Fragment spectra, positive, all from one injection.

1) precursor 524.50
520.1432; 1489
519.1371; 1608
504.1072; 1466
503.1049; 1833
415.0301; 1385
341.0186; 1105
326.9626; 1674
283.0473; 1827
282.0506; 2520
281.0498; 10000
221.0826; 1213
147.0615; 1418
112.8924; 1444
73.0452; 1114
Likely siloxane background ion. It comes off at 0.3 min.

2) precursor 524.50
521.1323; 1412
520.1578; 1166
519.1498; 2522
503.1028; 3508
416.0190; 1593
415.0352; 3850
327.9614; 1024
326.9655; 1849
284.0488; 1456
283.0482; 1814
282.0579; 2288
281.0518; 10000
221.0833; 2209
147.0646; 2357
Likely siloxane background ion. This scan alone may not settle the call. It comes off at 0.3 min.

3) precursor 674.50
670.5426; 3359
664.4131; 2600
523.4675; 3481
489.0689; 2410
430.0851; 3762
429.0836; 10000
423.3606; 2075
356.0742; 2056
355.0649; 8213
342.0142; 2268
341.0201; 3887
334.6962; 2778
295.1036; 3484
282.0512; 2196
Likely siloxane background ion. This scan alone may not settle the call. It comes off at 0.3 min.

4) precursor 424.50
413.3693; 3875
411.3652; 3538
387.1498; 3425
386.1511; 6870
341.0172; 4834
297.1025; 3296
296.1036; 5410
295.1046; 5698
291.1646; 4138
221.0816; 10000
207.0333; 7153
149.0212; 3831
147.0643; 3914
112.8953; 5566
Likely siloxane background ion. This scan alone may not settle the call. It comes off at 0.3 min.

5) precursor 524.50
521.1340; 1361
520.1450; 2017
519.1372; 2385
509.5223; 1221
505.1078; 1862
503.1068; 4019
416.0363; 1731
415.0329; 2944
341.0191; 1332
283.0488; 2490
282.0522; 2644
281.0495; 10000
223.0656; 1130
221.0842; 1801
Likely siloxane background ion. It comes off at 0.3 min.

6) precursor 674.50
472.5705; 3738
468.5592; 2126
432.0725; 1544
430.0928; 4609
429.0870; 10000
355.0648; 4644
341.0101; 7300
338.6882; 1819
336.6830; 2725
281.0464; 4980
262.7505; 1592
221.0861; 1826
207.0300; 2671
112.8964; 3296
Likely siloxane background ion. This scan alone may not settle the call. It comes off at 0.3 min.

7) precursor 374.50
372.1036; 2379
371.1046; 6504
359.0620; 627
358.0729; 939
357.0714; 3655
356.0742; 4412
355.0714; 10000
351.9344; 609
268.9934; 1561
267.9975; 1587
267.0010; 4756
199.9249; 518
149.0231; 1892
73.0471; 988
Likely siloxane background ion. It comes off at 0.3 min.

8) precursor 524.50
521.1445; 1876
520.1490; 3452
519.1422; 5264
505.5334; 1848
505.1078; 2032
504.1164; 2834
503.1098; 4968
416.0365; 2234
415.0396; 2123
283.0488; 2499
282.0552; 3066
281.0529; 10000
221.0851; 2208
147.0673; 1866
Likely siloxane background ion. This scan alone may not settle the call. It comes off at 0.3 min.

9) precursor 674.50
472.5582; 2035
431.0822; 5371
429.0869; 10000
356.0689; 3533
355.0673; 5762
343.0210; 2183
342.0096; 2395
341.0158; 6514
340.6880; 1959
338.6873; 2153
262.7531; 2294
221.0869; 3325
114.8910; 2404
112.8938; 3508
Likely siloxane background ion. This scan alone may not settle the call. It comes off at 0.3 min.

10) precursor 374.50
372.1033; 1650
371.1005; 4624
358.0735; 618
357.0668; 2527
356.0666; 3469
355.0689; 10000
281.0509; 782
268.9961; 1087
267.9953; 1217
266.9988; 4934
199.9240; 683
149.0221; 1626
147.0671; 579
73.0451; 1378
Likely siloxane background ion. It comes off at 0.3 min.

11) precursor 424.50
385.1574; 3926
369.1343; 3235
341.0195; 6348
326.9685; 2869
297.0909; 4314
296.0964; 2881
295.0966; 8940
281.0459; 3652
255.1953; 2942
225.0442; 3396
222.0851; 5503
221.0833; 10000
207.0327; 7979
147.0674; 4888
Likely siloxane background ion. It comes off at 0.3 min.

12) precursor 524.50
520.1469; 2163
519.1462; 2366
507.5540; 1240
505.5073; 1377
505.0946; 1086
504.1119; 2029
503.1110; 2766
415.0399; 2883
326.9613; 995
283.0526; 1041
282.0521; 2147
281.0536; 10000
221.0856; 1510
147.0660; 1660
Likely siloxane background ion. It comes off at 0.3 min.

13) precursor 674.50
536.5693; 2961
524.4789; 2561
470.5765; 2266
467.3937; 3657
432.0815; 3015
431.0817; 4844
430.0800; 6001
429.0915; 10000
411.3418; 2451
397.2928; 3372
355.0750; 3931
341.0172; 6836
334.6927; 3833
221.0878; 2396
Likely siloxane background ion. This scan alone may not settle the call. It comes off at 0.3 min.

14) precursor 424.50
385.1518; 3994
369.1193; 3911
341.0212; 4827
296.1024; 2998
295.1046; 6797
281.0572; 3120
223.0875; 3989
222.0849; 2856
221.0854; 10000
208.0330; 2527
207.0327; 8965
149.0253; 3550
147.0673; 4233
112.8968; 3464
Likely siloxane background ion. It comes off at 0.4 min.

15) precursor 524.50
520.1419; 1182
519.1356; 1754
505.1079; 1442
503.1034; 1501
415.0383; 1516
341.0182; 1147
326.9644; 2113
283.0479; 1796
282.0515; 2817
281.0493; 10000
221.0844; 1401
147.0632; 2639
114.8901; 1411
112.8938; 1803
Likely siloxane background ion. It comes off at 0.4 min.

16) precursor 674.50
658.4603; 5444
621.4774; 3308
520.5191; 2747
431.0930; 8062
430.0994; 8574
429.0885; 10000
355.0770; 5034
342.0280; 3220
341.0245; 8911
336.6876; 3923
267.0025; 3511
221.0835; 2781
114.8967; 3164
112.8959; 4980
Likely siloxane background ion. This scan alone may not settle the call. It comes off at 0.4 min.

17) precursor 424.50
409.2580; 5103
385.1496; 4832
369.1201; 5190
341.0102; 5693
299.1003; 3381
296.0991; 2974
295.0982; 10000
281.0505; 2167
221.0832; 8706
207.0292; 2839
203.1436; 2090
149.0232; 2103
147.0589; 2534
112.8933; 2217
Likely siloxane background ion. It comes off at 0.4 min.

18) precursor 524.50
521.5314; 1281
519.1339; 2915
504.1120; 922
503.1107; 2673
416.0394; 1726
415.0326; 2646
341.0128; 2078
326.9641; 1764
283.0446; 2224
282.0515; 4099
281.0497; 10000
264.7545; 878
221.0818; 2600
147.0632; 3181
Likely siloxane background ion. It comes off at 0.4 min.

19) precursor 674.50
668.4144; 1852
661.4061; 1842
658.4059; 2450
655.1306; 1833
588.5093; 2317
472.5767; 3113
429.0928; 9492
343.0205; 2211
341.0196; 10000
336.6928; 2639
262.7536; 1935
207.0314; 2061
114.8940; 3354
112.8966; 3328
Likely siloxane background ion. This scan alone may not settle the call. It comes off at 0.4 min.

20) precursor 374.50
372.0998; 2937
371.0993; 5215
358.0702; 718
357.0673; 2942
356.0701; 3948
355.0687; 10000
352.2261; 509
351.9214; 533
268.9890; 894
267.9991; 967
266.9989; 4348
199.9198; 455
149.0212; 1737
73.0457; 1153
Likely siloxane background ion. It comes off at 0.4 min.

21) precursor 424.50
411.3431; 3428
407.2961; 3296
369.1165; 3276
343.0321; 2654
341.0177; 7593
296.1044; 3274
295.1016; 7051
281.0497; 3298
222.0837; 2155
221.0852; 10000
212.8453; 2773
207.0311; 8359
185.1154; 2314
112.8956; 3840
Likely siloxane background ion. It comes off at 0.4 min.

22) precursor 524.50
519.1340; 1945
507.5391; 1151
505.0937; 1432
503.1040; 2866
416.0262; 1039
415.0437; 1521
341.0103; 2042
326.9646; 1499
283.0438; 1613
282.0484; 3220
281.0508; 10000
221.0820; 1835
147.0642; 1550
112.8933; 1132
Likely siloxane background ion. It comes off at 0.4 min.

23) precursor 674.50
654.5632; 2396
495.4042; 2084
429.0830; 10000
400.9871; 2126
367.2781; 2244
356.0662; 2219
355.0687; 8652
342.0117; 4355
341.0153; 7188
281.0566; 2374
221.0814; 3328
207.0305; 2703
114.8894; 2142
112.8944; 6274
Likely siloxane background ion. This scan alone may not settle the call. It comes off at 0.4 min.

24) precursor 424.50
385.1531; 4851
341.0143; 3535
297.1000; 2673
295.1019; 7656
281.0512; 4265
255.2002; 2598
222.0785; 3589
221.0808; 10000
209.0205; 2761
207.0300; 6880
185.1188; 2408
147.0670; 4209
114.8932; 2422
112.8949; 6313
Likely siloxane background ion. It comes off at 0.4 min.

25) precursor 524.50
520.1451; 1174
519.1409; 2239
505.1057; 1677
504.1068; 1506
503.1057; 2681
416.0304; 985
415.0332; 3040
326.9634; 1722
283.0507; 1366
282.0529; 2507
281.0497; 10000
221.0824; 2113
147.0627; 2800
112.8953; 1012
Likely siloxane background ion. It comes off at 0.4 min.

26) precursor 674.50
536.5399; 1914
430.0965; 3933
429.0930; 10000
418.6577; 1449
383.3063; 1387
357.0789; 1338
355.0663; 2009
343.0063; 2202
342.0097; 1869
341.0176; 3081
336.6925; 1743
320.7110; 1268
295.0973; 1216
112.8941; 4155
Likely siloxane background ion. This scan alone may not settle the call. It comes off at 0.4 min.

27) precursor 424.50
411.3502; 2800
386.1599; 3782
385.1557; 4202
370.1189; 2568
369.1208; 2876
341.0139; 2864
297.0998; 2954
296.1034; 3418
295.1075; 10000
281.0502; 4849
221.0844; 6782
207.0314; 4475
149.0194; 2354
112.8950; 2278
Likely siloxane background ion. It comes off at 0.4 min.

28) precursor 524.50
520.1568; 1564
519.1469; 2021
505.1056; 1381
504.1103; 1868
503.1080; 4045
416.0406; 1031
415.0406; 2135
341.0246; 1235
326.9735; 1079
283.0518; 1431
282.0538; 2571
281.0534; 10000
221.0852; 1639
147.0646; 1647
Likely siloxane background ion. It comes off at 0.4 min.

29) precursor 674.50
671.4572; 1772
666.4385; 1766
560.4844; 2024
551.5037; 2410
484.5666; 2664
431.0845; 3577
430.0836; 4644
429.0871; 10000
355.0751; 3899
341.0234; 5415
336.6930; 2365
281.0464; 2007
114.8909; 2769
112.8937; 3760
Likely siloxane background ion. This scan alone may not settle the call. It comes off at 0.4 min.

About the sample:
Species: Homo sapiens
Instrument: TripleTOF 5600+
Material: serum
Method: SWATH positive mode
Clinical group: NASH with hepatocellular carcinoma
Data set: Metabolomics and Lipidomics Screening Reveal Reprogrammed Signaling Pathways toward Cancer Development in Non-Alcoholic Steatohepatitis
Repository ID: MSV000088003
